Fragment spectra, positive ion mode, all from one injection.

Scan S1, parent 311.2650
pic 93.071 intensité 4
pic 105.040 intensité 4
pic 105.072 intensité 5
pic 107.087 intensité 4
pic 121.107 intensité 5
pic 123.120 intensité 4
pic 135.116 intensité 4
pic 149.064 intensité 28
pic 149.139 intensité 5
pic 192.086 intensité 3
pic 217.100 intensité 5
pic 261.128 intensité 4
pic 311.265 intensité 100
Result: Small ions: 149.139 C5H17N4O+, 107.087 C8H11+. No formula scored well. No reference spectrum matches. Eluted at 451 s.

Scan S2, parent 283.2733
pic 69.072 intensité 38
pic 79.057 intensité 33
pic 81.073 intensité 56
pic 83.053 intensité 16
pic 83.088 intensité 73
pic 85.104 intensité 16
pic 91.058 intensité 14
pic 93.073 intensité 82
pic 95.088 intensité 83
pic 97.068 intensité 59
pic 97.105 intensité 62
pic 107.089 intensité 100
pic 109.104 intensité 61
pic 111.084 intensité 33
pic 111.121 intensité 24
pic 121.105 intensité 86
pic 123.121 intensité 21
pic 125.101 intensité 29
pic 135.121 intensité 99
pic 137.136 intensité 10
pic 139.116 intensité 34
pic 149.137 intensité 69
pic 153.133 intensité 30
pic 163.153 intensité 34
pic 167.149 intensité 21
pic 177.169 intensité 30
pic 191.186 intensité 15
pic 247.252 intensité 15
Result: Mass differences fit 2 H2O to 247.252. Small ions: 69.072 C5H9+. No formula scored well. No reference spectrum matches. Eluted at 428 s.

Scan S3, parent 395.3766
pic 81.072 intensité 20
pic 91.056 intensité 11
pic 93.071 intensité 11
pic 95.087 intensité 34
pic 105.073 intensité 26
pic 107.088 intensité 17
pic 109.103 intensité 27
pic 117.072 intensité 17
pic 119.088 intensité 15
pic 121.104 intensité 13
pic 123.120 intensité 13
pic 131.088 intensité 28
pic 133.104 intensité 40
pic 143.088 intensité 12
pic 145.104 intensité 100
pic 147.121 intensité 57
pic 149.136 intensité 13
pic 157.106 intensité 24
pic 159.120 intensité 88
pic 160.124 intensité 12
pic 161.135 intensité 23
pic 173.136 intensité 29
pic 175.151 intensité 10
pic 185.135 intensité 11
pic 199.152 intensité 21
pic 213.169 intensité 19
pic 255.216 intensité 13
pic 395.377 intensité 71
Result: Small ions: 109.103 C8H13+, 95.087 C7H11+, 93.071 C7H9+, 81.072 C6H9+. No formula scored well. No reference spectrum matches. Eluted at 471 s.

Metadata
Organism: Homo sapiens
Acquired on: impact
Study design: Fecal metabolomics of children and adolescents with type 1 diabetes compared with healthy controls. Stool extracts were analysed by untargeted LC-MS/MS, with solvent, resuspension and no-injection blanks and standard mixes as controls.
This injection: clinical group: healthy; material: feces; extract: methanol-water (1:1); method: C18 reverse phase, positive ESI, Bruker Maxis Impact
Project: SEED Grants - - Fecal
Tags: GNPS, SEED Grants, Metabolomics, Fecal
MassIVE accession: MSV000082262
